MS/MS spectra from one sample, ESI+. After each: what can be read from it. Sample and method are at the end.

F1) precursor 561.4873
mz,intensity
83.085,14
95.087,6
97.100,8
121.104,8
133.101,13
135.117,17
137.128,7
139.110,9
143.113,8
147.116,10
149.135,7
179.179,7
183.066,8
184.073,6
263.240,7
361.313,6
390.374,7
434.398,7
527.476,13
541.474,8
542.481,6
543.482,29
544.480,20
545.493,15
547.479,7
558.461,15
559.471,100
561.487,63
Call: Best ion formula, uncertain: C36H65O4+. Retention 726 s.

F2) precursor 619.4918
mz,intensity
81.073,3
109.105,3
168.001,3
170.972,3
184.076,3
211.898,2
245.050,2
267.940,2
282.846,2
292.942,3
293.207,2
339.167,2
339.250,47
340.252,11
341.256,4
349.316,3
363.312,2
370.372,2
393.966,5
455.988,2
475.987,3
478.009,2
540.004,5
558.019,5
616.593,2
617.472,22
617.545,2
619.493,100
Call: Best ion formula, uncertain: C36H68NaO6+. A better scan would help confirm this. (p = 0.76). Retention 727 s.
Peak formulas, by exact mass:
- 339.250 C18H36NaO4+
- 363.312 C20H43O5+
- 619.493 C36H68NaO6+ precursor

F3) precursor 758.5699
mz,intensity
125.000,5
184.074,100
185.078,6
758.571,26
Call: A weak lead: PC 34:2, C42H80NO8P, [M+H]+. (p = 0.54). Retention 733 s.
Peak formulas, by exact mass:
- 125.000 C2H6O4P+
- 184.074 C5H15NO4P+
- 758.571 C42H81NO8P+ precursor

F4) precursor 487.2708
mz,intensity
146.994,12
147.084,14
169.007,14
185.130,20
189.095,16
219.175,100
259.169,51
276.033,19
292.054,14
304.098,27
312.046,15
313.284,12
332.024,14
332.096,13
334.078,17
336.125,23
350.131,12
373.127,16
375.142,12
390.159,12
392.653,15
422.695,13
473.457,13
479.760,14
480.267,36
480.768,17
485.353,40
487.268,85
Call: Best ion formula, uncertain: C28H39O7+. Much of the strong signal is not assigned to this ion. Retention 734 s.

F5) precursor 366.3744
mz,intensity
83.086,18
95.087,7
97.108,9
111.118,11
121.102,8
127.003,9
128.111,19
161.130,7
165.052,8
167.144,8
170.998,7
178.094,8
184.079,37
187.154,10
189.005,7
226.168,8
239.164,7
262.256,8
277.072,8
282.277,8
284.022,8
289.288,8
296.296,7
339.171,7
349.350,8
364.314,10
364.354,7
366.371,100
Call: Ion formula C24H48NO+; adduct and structure open. A better scan would help confirm this. Retention 736 s.

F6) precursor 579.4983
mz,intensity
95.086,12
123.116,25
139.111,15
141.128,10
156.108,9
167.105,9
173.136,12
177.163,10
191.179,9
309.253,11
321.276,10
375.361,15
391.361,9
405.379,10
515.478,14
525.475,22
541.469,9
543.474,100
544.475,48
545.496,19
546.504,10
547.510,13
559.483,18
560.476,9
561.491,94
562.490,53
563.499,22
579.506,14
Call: Best ion formula, uncertain: C36H67O5+. A better scan would help confirm this. Retention 743 s.

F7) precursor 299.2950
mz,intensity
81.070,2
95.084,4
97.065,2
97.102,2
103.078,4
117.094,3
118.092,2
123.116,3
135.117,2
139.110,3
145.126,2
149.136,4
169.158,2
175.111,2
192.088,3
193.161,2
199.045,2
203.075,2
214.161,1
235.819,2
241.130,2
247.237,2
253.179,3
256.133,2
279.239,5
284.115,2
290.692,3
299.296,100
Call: Best ion formula, uncertain: C19H39O2+. Retention 745 s.

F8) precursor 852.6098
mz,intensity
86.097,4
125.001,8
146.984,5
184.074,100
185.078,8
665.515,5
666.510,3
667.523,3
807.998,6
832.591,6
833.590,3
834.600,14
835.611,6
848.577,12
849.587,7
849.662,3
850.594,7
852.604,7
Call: Ion C48H87NO9P+, likely [M+H]+ of C48H86NO9P; structure open. (p = 0.82). Retention 750 s.
Peak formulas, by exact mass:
- 125.001 C2H6O4P+
- 146.984 C4H4O4P+
- 184.074 C5H15NO4P+
- 665.515 C36H74O8P+
- 834.600 C48H85NO8P+ (H2O lost)
- 852.604 C48H87NO9P+ precursor

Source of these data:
Species: Homo sapiens
Instrument: maXis 4G
Preparation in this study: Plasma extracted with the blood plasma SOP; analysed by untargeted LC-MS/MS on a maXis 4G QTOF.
Material: blood plasma
Clinical group: healthy
Dataset: Nobel twin study blood plasma
Keywords: blood, serum, twins, NAFLD, Cirrhosis
